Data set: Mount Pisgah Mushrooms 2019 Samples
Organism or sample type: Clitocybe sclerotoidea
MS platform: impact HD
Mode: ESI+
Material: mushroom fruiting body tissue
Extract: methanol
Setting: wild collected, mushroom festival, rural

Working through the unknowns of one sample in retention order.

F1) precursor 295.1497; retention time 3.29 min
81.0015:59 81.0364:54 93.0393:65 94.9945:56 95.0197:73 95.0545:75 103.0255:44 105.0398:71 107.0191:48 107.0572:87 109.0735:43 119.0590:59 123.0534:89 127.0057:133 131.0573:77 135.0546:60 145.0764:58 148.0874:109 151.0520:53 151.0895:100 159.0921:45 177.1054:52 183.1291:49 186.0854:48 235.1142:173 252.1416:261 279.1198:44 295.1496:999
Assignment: Small ions: 159.0921 C10H11N2+, 145.0764 C9H9N2+. Possible markers: 159.0921 (tryptophan immonium).

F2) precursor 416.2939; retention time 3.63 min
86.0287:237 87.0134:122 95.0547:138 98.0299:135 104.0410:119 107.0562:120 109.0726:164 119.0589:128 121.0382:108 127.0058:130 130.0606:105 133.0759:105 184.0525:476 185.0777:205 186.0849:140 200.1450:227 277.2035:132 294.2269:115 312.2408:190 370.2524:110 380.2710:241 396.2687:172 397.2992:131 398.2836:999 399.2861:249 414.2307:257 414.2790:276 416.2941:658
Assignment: Mass differences fit H2O to 398.2836, 2 H2O to 380.2710, C2H6O to 370.2524. Small ions: 133.0759 C8H9N2+.

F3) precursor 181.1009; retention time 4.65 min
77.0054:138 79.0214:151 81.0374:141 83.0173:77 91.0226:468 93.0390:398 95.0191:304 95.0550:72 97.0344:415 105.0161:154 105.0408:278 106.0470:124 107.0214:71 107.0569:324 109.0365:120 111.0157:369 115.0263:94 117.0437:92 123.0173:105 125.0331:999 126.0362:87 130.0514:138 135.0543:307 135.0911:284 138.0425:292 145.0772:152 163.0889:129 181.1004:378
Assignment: Mass differences fit H2O to 163.0889.

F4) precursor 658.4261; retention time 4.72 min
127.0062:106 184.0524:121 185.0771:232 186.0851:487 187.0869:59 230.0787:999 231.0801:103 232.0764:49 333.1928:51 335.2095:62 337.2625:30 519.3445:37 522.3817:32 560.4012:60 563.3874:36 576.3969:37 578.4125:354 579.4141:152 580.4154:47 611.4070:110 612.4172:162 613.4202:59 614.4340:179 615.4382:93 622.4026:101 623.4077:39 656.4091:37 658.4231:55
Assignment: Mass differences fit 2 H2O to 622.4026, CO2 to 614.4340, CH2O2 to 612.4172.

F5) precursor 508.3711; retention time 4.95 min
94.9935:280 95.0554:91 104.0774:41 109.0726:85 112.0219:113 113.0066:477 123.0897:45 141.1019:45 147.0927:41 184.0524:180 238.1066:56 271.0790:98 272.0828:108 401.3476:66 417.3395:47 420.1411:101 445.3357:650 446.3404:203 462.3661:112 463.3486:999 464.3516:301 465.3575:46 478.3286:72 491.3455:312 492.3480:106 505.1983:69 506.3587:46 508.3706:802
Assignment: Mass differences fit CH3NO to 463.3486, CH2O2 to 462.3661.

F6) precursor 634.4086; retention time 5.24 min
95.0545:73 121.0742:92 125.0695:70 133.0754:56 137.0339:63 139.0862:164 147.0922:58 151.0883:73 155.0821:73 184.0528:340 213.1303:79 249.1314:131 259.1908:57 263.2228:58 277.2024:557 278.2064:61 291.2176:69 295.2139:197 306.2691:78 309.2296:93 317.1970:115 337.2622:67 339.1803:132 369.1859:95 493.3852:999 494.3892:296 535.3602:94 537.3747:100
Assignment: Small ions: 133.0754 C8H9N2+.

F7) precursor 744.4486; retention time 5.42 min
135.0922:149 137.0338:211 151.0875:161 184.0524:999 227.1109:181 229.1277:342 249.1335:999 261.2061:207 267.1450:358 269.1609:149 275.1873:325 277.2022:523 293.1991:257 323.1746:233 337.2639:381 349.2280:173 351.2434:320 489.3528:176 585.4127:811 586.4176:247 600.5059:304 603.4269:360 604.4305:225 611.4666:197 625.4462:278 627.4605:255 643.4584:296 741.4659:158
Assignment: Mass differences fit C2H8NO4P to 603.4269. Small ions: 135.0922 C8H11N2+.

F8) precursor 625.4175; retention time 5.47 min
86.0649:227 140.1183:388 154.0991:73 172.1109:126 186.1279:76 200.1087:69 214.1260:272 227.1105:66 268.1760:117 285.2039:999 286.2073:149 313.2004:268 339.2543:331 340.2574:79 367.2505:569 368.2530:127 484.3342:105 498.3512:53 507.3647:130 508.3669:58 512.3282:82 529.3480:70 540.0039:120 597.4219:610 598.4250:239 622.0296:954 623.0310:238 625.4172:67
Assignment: Best ion formula, uncertain: C32H57N4O8+.

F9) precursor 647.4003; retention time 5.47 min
184.0533:45 263.1230:19[C10H19N2O6+] 277.2029:9[C15H25N4O+] 286.2060:9 287.2088:8 293.1231:9 335.1864:37 336.1905:9 337.2622:8 363.1799:14[C20H27O6+] 368.2530:8 435.2407:10[C16H36N4NaO8+] 462.2511:60[C25H36NO7+] 463.2572:19 467.3658:9[C30H47N2O2+] 503.3702:12 534.3140:33[C26H45N3NaO7+] 535.3172:11 549.3776:11 575.3404:144[C28H48N4NaO7+ (C4H8O lost)] 576.3446:46 577.3458:12 591.3343:14[C28H48N4NaO8+ (C4H8 lost)] 599.4276:16 619.4062:9[C31H56N4NaO7+ (CO lost)] 627.3867:14 645.3990:19 647.4000:999[precursor]
Assignment: Ion C32H56N4NaO8+, likely [M+Na]+ of C32H56N4O8; structure open. Likely class: Peptidomimetics. Estimated probability 0.77.
Structure candidates for C32H56N4O8 [M+Na]+, most likely first: Sporidesmolide-III, CC(C)CC1NC(=O)C(C(C)C)NC(=O)C(C(C)C)OC(=O)C(CC(C)C)NC(=O)C(C(C)C)NC(=O)C(C(C)C)OC1=O 0.38; CCC(C)C1NC(=O)C(C(C)C)OC(=O)C(C(C)C)NC(=O)C(CC(C)C)NC(=O)C(C(C)C)OC(=O)C(C(C)C)NC1=O (in silico) 0.03; none of these 0.59

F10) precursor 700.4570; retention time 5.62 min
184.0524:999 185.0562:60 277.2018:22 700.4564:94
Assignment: Candidate ion formulas, none certain: C36H66N3O8S+ 0.18.

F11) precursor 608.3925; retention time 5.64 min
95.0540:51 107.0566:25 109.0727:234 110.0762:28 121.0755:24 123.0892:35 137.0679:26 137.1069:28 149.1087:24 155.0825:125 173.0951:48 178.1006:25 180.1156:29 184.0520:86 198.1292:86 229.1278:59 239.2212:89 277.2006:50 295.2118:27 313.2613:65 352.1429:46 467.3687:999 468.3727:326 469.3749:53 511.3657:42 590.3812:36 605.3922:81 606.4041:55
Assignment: Best ion formula, uncertain: C30H59NO9P+.

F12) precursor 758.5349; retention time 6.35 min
135.0911:44 149.1087:36 184.0519:68 261.2060:51[C14H29O4+] 263.2226:53[C14H31O4+] 293.1982:40 306.2661:47 317.2361:97 337.2632:200 338.2664:58 386.2357:69 387.2213:73 404.2477:378 405.2407:130 422.2586:44 461.2605:58 478.2877:109 479.2729:133 491.3672:36 496.2982:242 497.3009:70 597.4865:999 598.4900:438 599.4962:103 740.5239:178[C41H75NO8P+ (H2O lost)] 741.5146:199 742.5150:85 758.5342:298[precursor]
Assignment: Best ion formula, uncertain: C41H77NO9P+. Another ion of the same compound would help confirm this. Estimated probability 0.60.

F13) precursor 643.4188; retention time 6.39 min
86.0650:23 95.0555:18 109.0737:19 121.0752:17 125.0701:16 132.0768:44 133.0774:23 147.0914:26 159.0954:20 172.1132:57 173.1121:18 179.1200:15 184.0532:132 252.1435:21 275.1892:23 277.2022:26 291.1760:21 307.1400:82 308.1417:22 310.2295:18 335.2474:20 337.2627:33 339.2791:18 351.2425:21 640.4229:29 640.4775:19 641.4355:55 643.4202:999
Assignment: Small ions: 147.0914 C9H11N2+, 121.0752 C7H9N2+.

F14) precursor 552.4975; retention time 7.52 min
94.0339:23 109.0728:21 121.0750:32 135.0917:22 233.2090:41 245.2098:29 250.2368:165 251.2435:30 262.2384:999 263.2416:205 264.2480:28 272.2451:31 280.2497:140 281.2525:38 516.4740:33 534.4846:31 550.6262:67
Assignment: Candidate ion formulas, none certain: C34H66NO4+ 0.27.

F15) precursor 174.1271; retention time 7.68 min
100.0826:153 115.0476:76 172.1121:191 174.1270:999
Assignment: Ion formula C12H16N+; adduct and structure open.

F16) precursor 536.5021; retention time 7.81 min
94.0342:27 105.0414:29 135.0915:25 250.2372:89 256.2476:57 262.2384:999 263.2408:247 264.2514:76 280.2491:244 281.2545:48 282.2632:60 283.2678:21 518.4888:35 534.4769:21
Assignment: Candidate ion formulas, none certain: C34H66NO3+ 0.16.

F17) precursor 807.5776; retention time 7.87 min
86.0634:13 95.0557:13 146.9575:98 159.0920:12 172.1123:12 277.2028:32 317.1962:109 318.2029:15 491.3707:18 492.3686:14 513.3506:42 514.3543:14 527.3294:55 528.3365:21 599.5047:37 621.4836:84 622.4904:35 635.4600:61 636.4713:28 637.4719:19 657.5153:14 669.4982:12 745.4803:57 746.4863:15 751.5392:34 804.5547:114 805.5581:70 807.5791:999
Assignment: Small ions: 172.1123 C12H14N+, 159.0920 C10H11N2+.

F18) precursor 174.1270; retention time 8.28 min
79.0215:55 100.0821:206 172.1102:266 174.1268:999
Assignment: Ion formula C12H16N+; adduct and structure open. This scan alone may not settle the call.

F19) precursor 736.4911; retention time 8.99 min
81.0384:28 95.0559:37 109.0700:42 120.9393:94 123.0905:40 124.9096:46 142.9218:46 149.1081:33 163.9859:365 263.2216:108[C14H31O4+] 306.2677:53 337.2630:64 461.1979:522 573.4841:161 574.4894:69 575.4872:36 595.4693:246 596.4750:60 597.4790:36 599.5013:999[C39H67O4+] 600.5049:255 676.5845:28 693.4462:148[C39H66O8P+ (C2H5N lost)] 694.4498:55 733.4503:47 733.5761:107 734.5837:55 736.4882:183[precursor]
Assignment: Best ion formula, uncertain: C41H71NO8P+. Estimated probability 0.52.
